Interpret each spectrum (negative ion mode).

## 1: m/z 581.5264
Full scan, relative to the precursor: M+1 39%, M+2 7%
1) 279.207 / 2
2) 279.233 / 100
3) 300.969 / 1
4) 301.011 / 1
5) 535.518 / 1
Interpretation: Best ion formula, uncertain: C35H69N2O4-. Another ion of the same compound would help confirm this. It comes off at 10.0 min. Energy setting: 40.

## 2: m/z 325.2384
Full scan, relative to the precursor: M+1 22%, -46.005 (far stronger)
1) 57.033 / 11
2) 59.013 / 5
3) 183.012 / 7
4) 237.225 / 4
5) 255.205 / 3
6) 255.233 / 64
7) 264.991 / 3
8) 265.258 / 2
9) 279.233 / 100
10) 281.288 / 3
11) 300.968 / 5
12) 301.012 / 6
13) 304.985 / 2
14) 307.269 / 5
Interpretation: Best ion formula, uncertain: C19H33O4-. It comes off at 10.0 min. Energy setting: 40.

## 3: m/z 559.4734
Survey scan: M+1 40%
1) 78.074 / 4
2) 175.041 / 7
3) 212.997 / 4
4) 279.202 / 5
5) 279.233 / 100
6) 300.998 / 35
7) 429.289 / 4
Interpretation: Ion formula C36H63O4-; adduct and structure open. It comes off at 10.0 min. Energy setting: 40.

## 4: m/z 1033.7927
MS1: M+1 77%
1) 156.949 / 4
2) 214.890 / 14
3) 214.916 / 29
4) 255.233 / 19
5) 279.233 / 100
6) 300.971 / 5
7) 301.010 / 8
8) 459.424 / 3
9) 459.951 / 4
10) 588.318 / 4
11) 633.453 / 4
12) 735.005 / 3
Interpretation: Best ion formula, uncertain: C61H109O12-. It comes off at 10.0 min. Energy setting: 40.

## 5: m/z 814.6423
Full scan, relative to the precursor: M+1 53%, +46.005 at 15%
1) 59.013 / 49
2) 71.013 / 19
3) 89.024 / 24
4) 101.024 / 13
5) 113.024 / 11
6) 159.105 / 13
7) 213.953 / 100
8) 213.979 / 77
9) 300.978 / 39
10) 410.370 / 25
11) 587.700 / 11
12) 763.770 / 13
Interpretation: Best ion formula, uncertain: C46H88NO10-. Some main peaks are unassigned, so the spectrum may be mixed. It comes off at 10.0 min. Energy setting: 40.

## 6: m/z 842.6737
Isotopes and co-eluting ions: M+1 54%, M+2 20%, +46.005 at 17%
1) 59.013 / 100 = C2H3O2-
2) 71.013 / 46 = C3H3O2-
3) 88.020 / 12
4) 89.024 / 54 = C3H5O3-
5) 101.024 / 27 = C4H5O3-
6) 119.035 / 38 = C4H7O4-
7) 121.125 / 11
8) 179.057 / 17 = C9H9NO3-•
9) 265.888 / 13
10) 300.983 / 80
11) 337.351 / 22
12) 438.394 / 59 = C27H52NO3-
13) 710.728 / 27
Interpretation: Ion C48H92NO10-, likely [M-H]- of C48H93NO10; structure open. It comes off at 10.0 min. Energy setting: 40.

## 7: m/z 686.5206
1) 59.013 / 100 = C2H3O2-
2) 71.013 / 27 = C3H3O2-
3) 89.023 / 53 = C3H5O3-
4) 101.024 / 22 = C4H5O3-
5) 113.024 / 12 = C5H5O3-
6) 119.035 / 29
7) 179.057 / 14 = C9H9NO3-•
8) 218.887 / 8
9) 279.235 / 17
10) 280.237 / 12
11) 300.987 / 58
12) 506.467 / 28
13) 524.472 / 14
14) 686.522 / 50 = C38H72NO9- (precursor)
Interpretation: Tentatively the lipid HexCer 32:1;O3 (C38H73NO9, [M-H]-). A better scan would help confirm this. The spectrum may be mixed. It comes off at 10.0 min. Energy setting: 40.

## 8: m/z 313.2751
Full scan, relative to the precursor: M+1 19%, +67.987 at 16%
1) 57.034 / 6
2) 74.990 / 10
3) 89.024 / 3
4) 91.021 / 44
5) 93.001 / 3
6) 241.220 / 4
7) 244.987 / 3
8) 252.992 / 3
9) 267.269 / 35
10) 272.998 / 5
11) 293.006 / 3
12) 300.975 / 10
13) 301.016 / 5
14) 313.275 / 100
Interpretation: Unassigned. It comes off at 10.1 min. Energy setting: 40.

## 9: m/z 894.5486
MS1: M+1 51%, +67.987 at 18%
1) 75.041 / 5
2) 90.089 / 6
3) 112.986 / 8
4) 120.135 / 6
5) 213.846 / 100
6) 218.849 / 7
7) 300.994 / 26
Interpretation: Best ion formula, uncertain: C48H81NO12P-. A better scan would help confirm this. Some main peaks are unassigned, so the spectrum may be mixed. It comes off at 10.1 min. Energy setting: 40.

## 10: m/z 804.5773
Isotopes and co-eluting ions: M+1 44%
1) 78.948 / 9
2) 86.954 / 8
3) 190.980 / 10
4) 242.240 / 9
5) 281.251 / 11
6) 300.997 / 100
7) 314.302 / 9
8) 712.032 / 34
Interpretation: Best ion formula, uncertain: C43H83NO10P-. It comes off at 10.1 min. Energy setting: 40.

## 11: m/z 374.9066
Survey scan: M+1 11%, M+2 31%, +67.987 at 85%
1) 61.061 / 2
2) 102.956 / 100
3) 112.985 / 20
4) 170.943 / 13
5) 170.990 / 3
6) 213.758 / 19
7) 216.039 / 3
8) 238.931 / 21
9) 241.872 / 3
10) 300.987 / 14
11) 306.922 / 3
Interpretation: Probably not a sample metabolite as such: salt cluster ion, C5H5O10ClNa5-. A better scan would help confirm this. It comes off at 10.1 min. Energy setting: 40.

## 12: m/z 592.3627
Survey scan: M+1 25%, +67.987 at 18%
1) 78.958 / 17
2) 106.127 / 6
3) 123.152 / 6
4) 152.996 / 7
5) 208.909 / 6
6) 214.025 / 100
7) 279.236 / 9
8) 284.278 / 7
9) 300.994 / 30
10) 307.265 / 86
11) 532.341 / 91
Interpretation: Ion formula C29H55NO9P-; adduct and structure open. A better scan would help confirm this. It comes off at 10.1 min. Energy setting: 40.

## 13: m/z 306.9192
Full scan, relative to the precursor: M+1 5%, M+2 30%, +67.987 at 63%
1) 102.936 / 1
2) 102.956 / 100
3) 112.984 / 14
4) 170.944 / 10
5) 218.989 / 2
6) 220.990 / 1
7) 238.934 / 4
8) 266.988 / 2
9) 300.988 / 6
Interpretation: Likely inorganic or metal-containing ion. It comes off at 10.1 min. Energy setting: 40.

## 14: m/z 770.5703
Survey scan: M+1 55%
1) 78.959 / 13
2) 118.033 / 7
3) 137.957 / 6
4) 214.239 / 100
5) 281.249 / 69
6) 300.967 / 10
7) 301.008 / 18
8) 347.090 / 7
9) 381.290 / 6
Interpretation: Best ion formula, uncertain: C43H81NO8P-. Some main peaks are unassigned, so the spectrum may be mixed. It comes off at 10.1 min. Energy setting: 40.

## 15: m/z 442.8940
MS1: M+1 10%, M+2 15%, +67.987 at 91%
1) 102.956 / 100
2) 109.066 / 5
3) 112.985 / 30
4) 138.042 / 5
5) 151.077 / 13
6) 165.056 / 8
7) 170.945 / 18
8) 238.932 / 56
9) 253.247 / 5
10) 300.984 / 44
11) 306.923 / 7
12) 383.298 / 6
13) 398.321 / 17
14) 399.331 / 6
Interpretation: Likely inorganic or metal-containing ion. It comes off at 10.1 min. Energy setting: 40.

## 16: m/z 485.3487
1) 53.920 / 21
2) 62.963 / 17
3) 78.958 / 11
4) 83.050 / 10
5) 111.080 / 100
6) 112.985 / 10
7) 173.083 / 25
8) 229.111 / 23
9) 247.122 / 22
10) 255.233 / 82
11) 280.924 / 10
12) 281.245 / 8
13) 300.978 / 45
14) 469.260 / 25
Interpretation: No confident match or formula. The spectrum may be mixed. It comes off at 10.1 min. Energy setting: 40.

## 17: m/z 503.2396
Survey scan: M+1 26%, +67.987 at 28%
1) 78.958 / 52 = O3P-
2) 124.148 / 5
3) 152.995 / 100
4) 183.225 / 4
5) 242.983 / 5
6) 300.980 / 33
7) 435.253 / 61
Interpretation: Tentatively the lipid LPA 18:1 (C21H41O7P, [M-H+HCOONa]-). Another ion of the same compound would help confirm this. It comes off at 10.1 min. Energy setting: 40.

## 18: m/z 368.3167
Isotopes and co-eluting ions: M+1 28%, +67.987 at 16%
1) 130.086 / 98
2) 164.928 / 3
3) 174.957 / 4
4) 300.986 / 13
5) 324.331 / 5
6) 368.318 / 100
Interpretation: Tentative formulas, best first: C22H42NO3- 0.58. If right, neutral C22H43NO3, [M-H]-. It comes off at 10.2 min. Energy setting: 40.

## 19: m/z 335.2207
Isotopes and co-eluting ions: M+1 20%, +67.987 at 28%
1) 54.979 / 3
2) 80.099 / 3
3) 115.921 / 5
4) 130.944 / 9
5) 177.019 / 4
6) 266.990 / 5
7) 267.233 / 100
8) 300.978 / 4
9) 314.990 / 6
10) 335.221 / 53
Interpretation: Best ion formula, uncertain: C20H31O4-. It comes off at 10.2 min. Energy setting: 40.

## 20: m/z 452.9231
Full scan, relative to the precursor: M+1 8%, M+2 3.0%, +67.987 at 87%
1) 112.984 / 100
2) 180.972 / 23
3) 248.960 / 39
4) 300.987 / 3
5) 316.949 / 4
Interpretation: Likely inorganic or metal-containing ion. It comes off at 10.2 min. Energy setting: 40.

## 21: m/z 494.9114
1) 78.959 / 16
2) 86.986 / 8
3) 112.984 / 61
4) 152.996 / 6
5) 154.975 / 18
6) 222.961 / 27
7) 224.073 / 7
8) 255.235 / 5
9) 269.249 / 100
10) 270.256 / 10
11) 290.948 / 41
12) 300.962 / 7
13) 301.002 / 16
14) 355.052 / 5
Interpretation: Likely inorganic or metal-containing ion. The spectrum may be mixed. It comes off at 10.2 min. Energy setting: 40.

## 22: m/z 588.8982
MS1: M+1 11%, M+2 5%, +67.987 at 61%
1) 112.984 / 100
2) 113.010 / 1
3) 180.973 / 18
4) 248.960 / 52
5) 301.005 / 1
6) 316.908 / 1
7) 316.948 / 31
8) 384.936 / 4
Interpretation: Likely inorganic or metal-containing ion. It comes off at 10.2 min. Energy setting: 40.

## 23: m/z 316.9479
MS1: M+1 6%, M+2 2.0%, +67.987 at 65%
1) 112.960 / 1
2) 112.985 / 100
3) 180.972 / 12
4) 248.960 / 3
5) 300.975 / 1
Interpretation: Probably not a sample metabolite as such: salt cluster ion, C5HO6F6Na2-. It comes off at 10.2 min. Energy setting: 40.

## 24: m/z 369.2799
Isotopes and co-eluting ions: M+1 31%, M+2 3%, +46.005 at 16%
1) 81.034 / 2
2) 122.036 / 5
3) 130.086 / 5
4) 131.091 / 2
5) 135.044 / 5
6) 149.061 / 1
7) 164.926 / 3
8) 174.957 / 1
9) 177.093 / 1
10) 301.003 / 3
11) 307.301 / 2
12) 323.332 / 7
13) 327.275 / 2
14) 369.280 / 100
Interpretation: No annotation. It comes off at 10.2 min. Energy setting: 40.

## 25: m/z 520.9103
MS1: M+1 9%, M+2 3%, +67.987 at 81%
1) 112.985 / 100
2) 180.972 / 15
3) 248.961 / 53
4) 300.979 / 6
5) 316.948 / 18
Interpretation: Likely inorganic or metal-containing ion. It comes off at 10.2 min. Energy setting: 40.

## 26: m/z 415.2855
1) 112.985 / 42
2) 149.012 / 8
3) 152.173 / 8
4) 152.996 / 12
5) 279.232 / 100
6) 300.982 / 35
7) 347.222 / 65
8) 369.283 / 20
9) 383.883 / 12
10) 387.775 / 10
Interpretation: Ion formula C26H39O4-; adduct and structure open. Another ion of the same compound would help confirm this. The spectrum may be mixed. It comes off at 10.2 min. Energy setting: 40.

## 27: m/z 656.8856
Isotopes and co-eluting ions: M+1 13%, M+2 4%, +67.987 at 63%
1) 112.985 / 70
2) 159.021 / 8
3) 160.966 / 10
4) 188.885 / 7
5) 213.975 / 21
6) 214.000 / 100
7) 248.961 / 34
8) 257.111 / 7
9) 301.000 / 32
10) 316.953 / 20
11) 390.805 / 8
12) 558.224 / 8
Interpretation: Likely inorganic or metal-containing ion. A better scan would help confirm this. It comes off at 10.2 min. Energy setting: 40.

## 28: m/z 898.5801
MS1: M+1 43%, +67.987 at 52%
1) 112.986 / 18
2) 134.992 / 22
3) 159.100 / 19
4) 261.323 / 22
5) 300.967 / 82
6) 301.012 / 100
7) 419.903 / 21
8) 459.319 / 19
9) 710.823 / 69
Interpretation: Best ion formula, uncertain: C46H86NNaO12P-. Another ion of the same compound would help confirm this. It comes off at 10.2 min. Energy setting: 40.

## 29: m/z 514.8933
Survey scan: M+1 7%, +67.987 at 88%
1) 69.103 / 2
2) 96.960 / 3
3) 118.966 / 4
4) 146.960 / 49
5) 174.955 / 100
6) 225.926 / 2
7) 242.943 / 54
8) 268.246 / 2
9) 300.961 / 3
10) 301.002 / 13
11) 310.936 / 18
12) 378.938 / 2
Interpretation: Likely inorganic or metal-containing ion. A better scan would help confirm this. It comes off at 10.2 min. Energy setting: 40.

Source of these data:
Organism or sample type: Triticum aestivum
Mass spectrometer: Thermo Q Exactive HF-X Orbitrap
Study design: Two high-quality wheat cultivars with different processing quality were compared by untargeted metabolomics of mature grains. The design compares cultivar ZM7698 with ZM22 (the control), with six replicates each, in positive and negative ionisation modes.
Method: negative polarity, C18
Strain: Zhengmai 7698
Material: grain
Extract: 80% methanol
Run details: cultivar: ZM7698
Project: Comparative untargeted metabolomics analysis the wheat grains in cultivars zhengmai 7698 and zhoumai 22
